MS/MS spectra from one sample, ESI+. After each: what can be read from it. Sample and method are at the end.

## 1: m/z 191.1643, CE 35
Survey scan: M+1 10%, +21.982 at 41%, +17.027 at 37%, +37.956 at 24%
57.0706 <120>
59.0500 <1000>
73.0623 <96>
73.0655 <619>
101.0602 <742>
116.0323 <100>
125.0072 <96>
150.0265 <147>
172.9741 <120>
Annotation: Tentative composition C10H23O3+. Confidence 0.87. Elutes at 27.9 min.
Peak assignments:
- m/z 101.0602 C5H9O2+ (C5H14O lost)
- m/z 73.0655 C4H9O+
- m/z 59.0500 C3H7O+
- m/z 57.0706 C4H9+
Chance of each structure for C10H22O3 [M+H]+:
- 3-(3-butoxypropoxy)propan-1-ol, CCCCOCCCOCCCO (in silico): 0.12
- CC(C)OCCCCOCCCO (in silico): 0.04
- none of these: 0.84

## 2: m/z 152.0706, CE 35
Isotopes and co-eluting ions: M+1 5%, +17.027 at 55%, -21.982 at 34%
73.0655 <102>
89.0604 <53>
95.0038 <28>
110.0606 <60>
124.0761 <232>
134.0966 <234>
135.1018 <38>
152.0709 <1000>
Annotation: Ion formula C8H10NO2+; adduct and structure open. Elutes at 27.0 min.

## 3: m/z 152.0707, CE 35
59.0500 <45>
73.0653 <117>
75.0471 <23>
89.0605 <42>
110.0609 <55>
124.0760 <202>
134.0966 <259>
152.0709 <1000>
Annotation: Ion formula C8H10NO2+; adduct and structure open. The spectrum may be mixed. Elutes at 27.8 min.

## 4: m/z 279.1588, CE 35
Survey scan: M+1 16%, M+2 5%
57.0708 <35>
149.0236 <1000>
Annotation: Tentatively Dibutyl phthalate, CCCCOC(=O)c1ccccc1C(=O)OCCCC or a related isomer (C16H22O4, [M+H]+). Class: Benzene and substituted derivatives. Confidence 0.52. Elutes at 27.1 min.
Peak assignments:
- m/z 149.0236 C8H5O3+
Chance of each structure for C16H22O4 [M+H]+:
- Dibutyl phthalate, CCCCOC(=O)c1ccccc1C(=O)OCCCC: 0.41
- Diisobutyl phthalate, CC(C)COC(=O)c1ccccc1C(=O)OCC(C)C: 0.10
- MEHP, CCCCC(CC)COC(=O)c1ccccc1C(=O)O: 0.05
- none of these: 0.44

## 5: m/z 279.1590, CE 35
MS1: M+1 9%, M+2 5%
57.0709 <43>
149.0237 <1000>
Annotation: Tentatively Dibutyl phthalate, CCCCOC(=O)c1ccccc1C(=O)OCCCC or a related isomer (C16H22O4, [M+H]+). Class: Benzene and substituted derivatives. Confidence 0.52. Elutes at 27.8 min.
Peak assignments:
- m/z 149.0237 C8H5O3+
- m/z 57.0709 C4H9+
Chance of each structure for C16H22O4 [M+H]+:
- Dibutyl phthalate, CCCCOC(=O)c1ccccc1C(=O)OCCCC: 0.41
- Diisobutyl phthalate, CC(C)COC(=O)c1ccccc1C(=O)OCC(C)C: 0.11
- MEHP, CCCCC(CC)COC(=O)c1ccccc1C(=O)O: 0.04
- none of these: 0.44

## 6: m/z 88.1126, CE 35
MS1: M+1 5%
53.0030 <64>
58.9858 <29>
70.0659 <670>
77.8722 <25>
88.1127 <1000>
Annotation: Ion formula C5H14N+; adduct and structure open. Elutes at 27.8 min.

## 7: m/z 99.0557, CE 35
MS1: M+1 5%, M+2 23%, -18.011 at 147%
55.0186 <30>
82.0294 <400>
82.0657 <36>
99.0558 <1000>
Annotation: Ion C4H7N2O+, likely [M+H]+ of C4H6N2O; structure open. Confidence 0.87. Elutes at 27.6 min.
Peak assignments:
- m/z 99.0558 C4H7N2O+ precursor
- m/z 82.0294 C4H4NO+ (NH3 lost)
- m/z 55.0186 C3H3O+ (CH4N2 lost)

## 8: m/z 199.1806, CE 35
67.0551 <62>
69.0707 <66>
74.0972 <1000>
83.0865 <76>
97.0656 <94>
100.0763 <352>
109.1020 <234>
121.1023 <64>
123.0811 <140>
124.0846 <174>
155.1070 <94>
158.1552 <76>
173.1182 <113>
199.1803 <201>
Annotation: Tentative composition C11H23N2O+. Confidence 0.71. The spectrum may be mixed. Elutes at 27.8 min.
Peak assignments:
- m/z 199.1803 C11H23N2O+ precursor
- m/z 158.1552 C9H20NO+ (C2H3N lost)
- m/z 121.1023 C9H13+ (C2H10N2O lost)
- m/z 109.1020 C8H13+ (C3H10N2O lost)
- m/z 100.0763 C5H10NO+ (C6H13N lost)
- m/z 97.0656 C6H9O+
- m/z 83.0865 C6H11+
- m/z 74.0972 C4H12N+
- m/z 69.0707 C5H9+
- m/z 67.0551 C5H7+
Chance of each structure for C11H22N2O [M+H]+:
- 3-cyclohexyl-1,1-diethylurea, CCN(CC)C(=O)NC1CCCCC1: 0.24
- none of these: 0.76

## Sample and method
Organism: Mus musculus
MS platform: Thermo Q Exactive Orbitrap
Study design: Primary NK cells from human blood and mouse spleen were profiled by metabolomics either freshly isolated or after 3 days of IL-2/IL-15 culture. The design compares naive and cytokine-activated NK cells.
Treatment: IL-2 and IL-15 stimulation
Material: primary NK cells from spleen
Project: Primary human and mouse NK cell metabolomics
